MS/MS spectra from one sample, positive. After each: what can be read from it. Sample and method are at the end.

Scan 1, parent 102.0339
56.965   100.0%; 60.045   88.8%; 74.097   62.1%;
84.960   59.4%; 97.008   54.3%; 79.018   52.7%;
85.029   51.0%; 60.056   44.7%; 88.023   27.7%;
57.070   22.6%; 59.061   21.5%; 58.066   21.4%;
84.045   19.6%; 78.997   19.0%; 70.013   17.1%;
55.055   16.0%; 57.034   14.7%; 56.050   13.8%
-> No confident formula. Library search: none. Observed at 0.2 min.

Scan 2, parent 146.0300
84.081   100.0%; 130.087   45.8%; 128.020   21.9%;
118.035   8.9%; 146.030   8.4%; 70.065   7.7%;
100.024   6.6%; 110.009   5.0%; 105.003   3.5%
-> Likely magnesium adduct ion: MgC3H8NO4+. Confidence 0.67. Observed at 0.2 min.

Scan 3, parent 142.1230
72.081   100.0% C4H10N+; 113.964   45.5%; 86.097   29.3% C5H12N+;
114.103   28.7%; 142.123   27.5% precursor; 58.066   22.9% C3H8N+;
69.070   17.9% C5H9+; 85.029   17.1%; 72.937   16.3%;
98.060   11.9% C5H8NO+; 84.081   11.8% C5H10N+; 123.056   9.7%;
90.948   9.1%; 86.060   9.1% C4H8NO+; 131.975   8.7%;
84.045   8.5% C4H6NO+; 97.065   8.5% C6H9O+; 98.097   7.7% C6H12N+
-> Likely formula C8H15NO ([M+H]+, ion C8H16NO+). Confidence 0.75. Observed at 0.3 min.

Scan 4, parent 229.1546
229.155   100.0% precursor; 142.087   14.4% C7H12NO2+; 70.065   8.7% C4H8N+;
100.076   5.4% C5H10NO+; 114.066   3.3%; 60.081   3.1% C3H10N+;
124.076   1.8% C7H10NO+; 116.071   1.7% C5H10NO2+; 58.066   1.3% C3H8N+;
143.090   1.2%; 170.081   1.1% C8H12NO3+; 114.055   1.0% C5H8NO2+;
114.092   0.9% C6H12NO+; 184.108   0.7%; 84.081   0.7% C5H10N+
-> Tentatively Tmap, CC(C(=O)N1CCCC1C(=O)[O-])[N+](C)(C)C (C11H21N2O3, [M]+). Confidence 0.70. Observed at 0.3 min.
Chance of each structure for C11H20N2O3 [M]+: 70% Tmap, CC(C(=O)N1CCCC1C(=O)[O-])[N+](C)(C)C; 30% none of these

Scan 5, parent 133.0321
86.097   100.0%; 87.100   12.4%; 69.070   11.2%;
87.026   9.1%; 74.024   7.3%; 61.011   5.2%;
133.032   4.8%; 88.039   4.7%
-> Small ions: 69.070 C5H9+. No confident formula. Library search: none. Observed at 0.3 min.

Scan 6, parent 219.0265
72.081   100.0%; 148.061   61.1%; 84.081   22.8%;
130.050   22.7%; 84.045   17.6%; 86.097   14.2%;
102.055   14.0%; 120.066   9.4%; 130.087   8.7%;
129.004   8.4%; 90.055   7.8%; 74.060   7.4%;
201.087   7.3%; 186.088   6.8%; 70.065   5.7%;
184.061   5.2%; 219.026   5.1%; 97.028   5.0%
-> Small ions: 130.050 C5H8NO3+, 102.055 C4H8NO2+, 90.055 C3H8NO2+, 84.045 C4H6NO+, 74.060 C3H8NO+, 70.065 C4H8N+. Often a marker: 84.045 (glutamate or glutamine fragment); isomers are possible. No confident formula. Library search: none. Observed at 0.3 min.

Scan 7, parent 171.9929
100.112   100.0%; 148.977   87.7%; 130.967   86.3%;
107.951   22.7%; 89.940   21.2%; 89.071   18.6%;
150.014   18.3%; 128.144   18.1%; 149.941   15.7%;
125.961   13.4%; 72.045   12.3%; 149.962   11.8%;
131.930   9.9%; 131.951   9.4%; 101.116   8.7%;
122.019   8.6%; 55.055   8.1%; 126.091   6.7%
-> Likely inorganic or metal-containing ion. Confidence 0.80. Observed at 0.1 min.

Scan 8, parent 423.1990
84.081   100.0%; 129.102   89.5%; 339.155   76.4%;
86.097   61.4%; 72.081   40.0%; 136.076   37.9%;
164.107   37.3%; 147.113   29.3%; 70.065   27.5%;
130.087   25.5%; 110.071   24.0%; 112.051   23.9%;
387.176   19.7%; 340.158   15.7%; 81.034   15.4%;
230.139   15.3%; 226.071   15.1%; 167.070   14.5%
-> Small ions: 164.107 C10H14NO+, 147.113 C6H15N2O2+, 136.076 C8H10NO+, 130.087 C6H12NO2+, 129.102 C6H13N2O+, 112.051 C4H6N3O+, 110.071 C5H8N3+, 86.097 C5H12N+, 84.081 C5H10N+, 81.034 C5H5O+, 72.081 C4H10N+, 70.065 C4H8N+. Often a marker: 136.076 (tyrosine immonium), 110.071 (histidine immonium), 86.097 (leucine or isoleucine immonium); isomers are possible. Tentative formulas, best first: C18H27N6O6+ 0.33. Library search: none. Observed at 0.4 min.

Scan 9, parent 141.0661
141.066   100.0% precursor; 123.055   57.9% C6H7N2O+; 95.060   20.0% C5H7N2+;
81.045   13.6% C4H5N2+; 124.059   4.5%; 96.068   3.8%
-> Tentatively imidazole propionate, O=C(O)CCc1c[nH]cn1 (C6H8N2O2, [M+H]+). Confidence 0.53. Observed at 0.3 min.
Chance of each structure for C6H8N2O2 [M+H]+: 53% imidazole propionate, O=C(O)CCc1c[nH]cn1; 5% 2-(1,2-dihydropyrazin-2-yl)acetic acid, O=C(O)CC1C=NC=CN1; 42% none of these

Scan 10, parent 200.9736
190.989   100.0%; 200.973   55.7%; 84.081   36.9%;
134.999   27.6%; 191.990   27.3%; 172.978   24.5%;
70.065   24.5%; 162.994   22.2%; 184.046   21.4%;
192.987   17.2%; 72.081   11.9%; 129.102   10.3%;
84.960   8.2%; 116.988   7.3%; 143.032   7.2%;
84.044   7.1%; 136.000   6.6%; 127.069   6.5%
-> Likely calcium adduct ion: CaC8H3NO3+. A better scan would help confirm this. Confidence 0.91. Observed at 0.2 min.

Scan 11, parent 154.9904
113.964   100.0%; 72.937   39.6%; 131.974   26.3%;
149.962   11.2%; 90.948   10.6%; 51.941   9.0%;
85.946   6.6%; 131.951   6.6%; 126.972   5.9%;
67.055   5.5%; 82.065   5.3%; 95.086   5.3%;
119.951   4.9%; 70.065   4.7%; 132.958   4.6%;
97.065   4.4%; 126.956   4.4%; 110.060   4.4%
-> Likely inorganic or metal-containing ion. Confidence 0.80. Observed at 0.2 min.

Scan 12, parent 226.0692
226.069   100.0% precursor; 96.044   43.4% C5H6NO+; 85.029   20.5% C4H5O2+;
84.081   12.8% C5H10N+; 140.035   11.2% C6H6NO3+; 124.087   8.9%;
109.076   7.8%; 116.071   7.4% C5H10NO2+; 209.129   6.8%;
70.065   5.9% C4H8N+; 170.093   5.5%; 84.045   4.8% C4H6NO+;
97.029   4.3% C5H5O2+; 87.044   4.2% C4H7O2+; 131.034   4.1% C5H7O4+;
110.071   3.6%; 130.050   3.4% C5H8NO3+; 180.113   3.4%
-> Tentative composition C8H13NNaO5+. A better scan would help confirm this. Confidence 0.65. Observed at 0.3 min.

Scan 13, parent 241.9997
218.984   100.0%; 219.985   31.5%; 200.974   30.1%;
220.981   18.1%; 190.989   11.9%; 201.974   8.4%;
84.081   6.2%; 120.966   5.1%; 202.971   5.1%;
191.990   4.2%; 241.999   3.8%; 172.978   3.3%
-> Likely inorganic or metal-containing ion. Confidence 0.80. Observed at 0.2 min.

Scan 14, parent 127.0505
127.050   100.0% precursor; 110.024   26.8% C5H4NO2+; 84.045   8.2% C4H6NO+;
84.960   7.5%; 82.065   6.8%; 86.060   6.4%;
100.024   6.0%; 109.040   5.9% C5H5N2O+; 105.003   4.2%;
69.034   3.0% C4H5O+; 109.029   2.7%; 81.034   2.5%;
86.993   2.4%; 100.076   2.0%; 110.060   1.9%;
56.050   1.8% C3H6N+; 111.027   1.7%; 82.029   1.6% C4H4NO+
-> Tentatively Thymine, Cc1cnc(O)nc1O (C5H6N2O2, [M+H]+). Confidence 0.67. Observed at 0.4 min.
Chance of each structure for C5H6N2O2 [M+H]+: 67% Thymine, Cc1cnc(O)nc1O; 33% none of these

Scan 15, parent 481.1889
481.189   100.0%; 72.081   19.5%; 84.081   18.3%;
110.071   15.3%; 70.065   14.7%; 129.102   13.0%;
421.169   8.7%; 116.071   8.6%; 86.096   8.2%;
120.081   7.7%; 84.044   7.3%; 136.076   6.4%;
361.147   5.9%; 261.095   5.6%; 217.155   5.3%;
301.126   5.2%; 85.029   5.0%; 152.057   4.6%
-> Mass differences fit C2H4O2 to 421.169, C6H12O6 to 301.126. Small ions: 136.076 C8H10NO+, 129.102 C6H13N2O+, 120.081 C8H10N+, 116.071 C5H10NO2+, 110.071 C5H8N3+, 86.096 C5H12N+, 85.029 C4H5O2+, 84.081 C5H10N+, 84.044 C4H6NO+, 72.081 C4H10N+, 70.065 C4H8N+. Often a marker: 136.076 (tyrosine immonium), 120.081 (phenylalanine immonium), 110.071 (histidine immonium); isomers are possible. Tentative formulas, best first: C16H29N6O11+ 0.15. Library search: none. Observed at 0.4 min.

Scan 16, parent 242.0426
242.043   100.0% precursor; 84.081   73.5% C5H10N+; 112.051   49.2%;
70.065   46.5% C4H8N+; 128.082   42.0%; 116.071   28.3% C5H10NO2+;
114.066   24.0%; 58.066   23.0% C3H8N+; 84.045   21.7% C4H6NO+;
110.071   20.9%; 196.097   20.1%; 130.050   17.8% C5H8NO3+;
130.087   15.2% C6H12NO2+; 225.124   14.2%; 97.029   14.0% C5H5O2+;
72.081   12.6% C4H10N+; 129.103   12.1%; 226.070   12.1%
-> Tentative composition C8H13KNO5+. Another ion of the same compound would help confirm this. Confidence 0.68. Observed at 0.3 min.

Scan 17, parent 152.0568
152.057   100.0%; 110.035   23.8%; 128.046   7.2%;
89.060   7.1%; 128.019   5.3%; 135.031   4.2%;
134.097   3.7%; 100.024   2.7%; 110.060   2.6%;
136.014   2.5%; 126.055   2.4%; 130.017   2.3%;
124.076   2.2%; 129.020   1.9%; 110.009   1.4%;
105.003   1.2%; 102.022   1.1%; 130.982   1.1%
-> Composition C5H6N5O+; not identified further. Observed at 0.4 min.

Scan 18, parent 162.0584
116.053   100.0% C5H10NS+; 162.058   64.7% precursor; 120.012   45.3% C3H6NO2S+;
74.006   11.2% C2H4NS+; 145.032   10.2% C6H9O2S+; 117.056   6.0%;
88.039   5.1% C3H6NO2+; 73.011   4.6% C3H5S+
-> Tentatively S-allyl-L-cysteine, C=CCSCC(N)C(=O)O (C6H11NO2S, [M+H]+). Confidence 0.58. Observed at 0.3 min.
Chance of each structure for C6H11NO2S [M+H]+: 58% S-allyl-L-cysteine, C=CCSCC(N)C(=O)O; 5% 6-methylthiomorpholine-3-carboxylic acid, CC1CNC(C(=O)O)CS1; 3% 5-methylthiomorpholine-3-carboxylic acid, CC1CSCC(C(=O)O)N1; 34% none of these

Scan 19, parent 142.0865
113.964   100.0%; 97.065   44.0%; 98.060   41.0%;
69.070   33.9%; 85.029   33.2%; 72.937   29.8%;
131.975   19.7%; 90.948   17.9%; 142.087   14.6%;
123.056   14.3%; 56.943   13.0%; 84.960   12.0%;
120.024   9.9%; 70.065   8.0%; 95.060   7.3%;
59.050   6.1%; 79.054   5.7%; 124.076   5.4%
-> Tentative composition C7H12NO2+. Some main peaks are unassigned, so the spectrum may be mixed. Observed at 0.4 min.

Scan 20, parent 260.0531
84.081   100.0% C5H10N+; 116.071   50.7% C5H10NO2+; 129.103   49.6%;
70.065   48.8% C4H8N+; 147.113   42.8%; 130.087   42.7% C6H12NO2+;
86.097   40.2% C5H12N+; 114.066   31.6%; 128.071   19.5% C6H10NO2+;
227.114   18.9%; 144.077   16.6%; 72.081   16.2% C4H10N+;
216.123   14.8%; 130.050   14.7% C5H8NO3+; 244.118   14.2%;
145.134   14.1%; 84.045   13.4% C4H6NO+; 147.077   12.3%
-> Tentative composition C8H15KNO6+. Another ion of the same compound would help confirm this. Confidence 0.67. Observed at 0.3 min.

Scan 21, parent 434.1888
434.189   100.0% precursor; 169.097   42.1% C8H13N2O2+; 72.081   27.2% C4H10N+;
201.070   26.3%; 127.087   14.3% C6H11N2O+; 323.157   13.1% C12H27N4O2S2+;
70.065   12.8% C4H8N+; 84.081   12.8% C5H10N+; 86.097   10.7% C5H12N+;
116.071   8.8% C5H10NO2+; 183.113   7.3% C9H15N2O2+; 416.179   6.3% C17H30N5O3S2+;
129.103   6.0% C6H13N2O+; 235.057   4.9%; 112.040   4.7% C5H6NO2+;
170.100   4.5%; 257.197   4.5% C12H25N4O2+; 272.143   4.3% C12H22N3O2S+
-> Likely formula C17H31N5O4S2 ([M+H]+, ion C17H32N5O4S2+). Confidence 0.84. Observed at 0.4 min.

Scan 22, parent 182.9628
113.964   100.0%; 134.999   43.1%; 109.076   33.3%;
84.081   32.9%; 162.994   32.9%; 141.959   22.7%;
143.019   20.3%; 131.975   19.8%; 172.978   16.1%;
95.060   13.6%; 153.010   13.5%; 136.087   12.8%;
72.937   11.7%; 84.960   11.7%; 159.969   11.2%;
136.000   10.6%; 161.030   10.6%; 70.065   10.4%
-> Likely inorganic or metal-containing ion. A better scan would help confirm this. Confidence 0.76. Observed at 0.2 min.

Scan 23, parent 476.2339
143.071   100.0% C7H11O3+; 185.081   54.2% C9H13O4+; 97.028   48.8% C5H5O2+;
85.028   48.5% C4H5O2+; 113.060   45.5% C6H9O2+; 155.070   20.5% C8H11O3+;
101.060   16.7% C5H9O2+; 203.092   15.4% C9H15O5+; 87.044   14.9% C4H7O2+;
99.044   9.3% C5H7O2+; 59.050   8.8% C3H7O+; 139.076   8.2% C8H11O2+;
127.039   7.8% C6H7O3+; 144.074   7.8%; 81.034   7.6% C5H5O+;
127.076   6.6% C7H11O2+; 103.039   6.2% C4H7O3+; 129.055   5.7% C6H9O3+
-> Likely formula C18H34O13 ([M+NH4]+, ion C18H38NO13+). Confidence 0.88. Observed at 0.4 min.

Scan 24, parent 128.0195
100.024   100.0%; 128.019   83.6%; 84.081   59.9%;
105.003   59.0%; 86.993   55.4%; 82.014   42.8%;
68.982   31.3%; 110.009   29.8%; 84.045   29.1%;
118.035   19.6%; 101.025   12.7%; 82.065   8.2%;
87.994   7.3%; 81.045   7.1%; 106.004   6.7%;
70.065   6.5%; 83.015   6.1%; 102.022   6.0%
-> Likely magnesium adduct ion: MgC3H6NO3+. Confidence 0.73. Observed at 0.2 min.

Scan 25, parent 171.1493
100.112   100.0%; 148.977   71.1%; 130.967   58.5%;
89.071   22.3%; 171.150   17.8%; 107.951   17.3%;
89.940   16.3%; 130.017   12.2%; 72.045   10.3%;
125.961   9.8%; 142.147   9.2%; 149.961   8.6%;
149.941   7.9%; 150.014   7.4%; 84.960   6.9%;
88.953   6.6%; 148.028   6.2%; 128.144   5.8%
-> Likely formula C9H18N2O ([M+H]+, ion C9H19N2O+). Some main peaks are unassigned, so the spectrum may be mixed. Observed at 0.2 min.
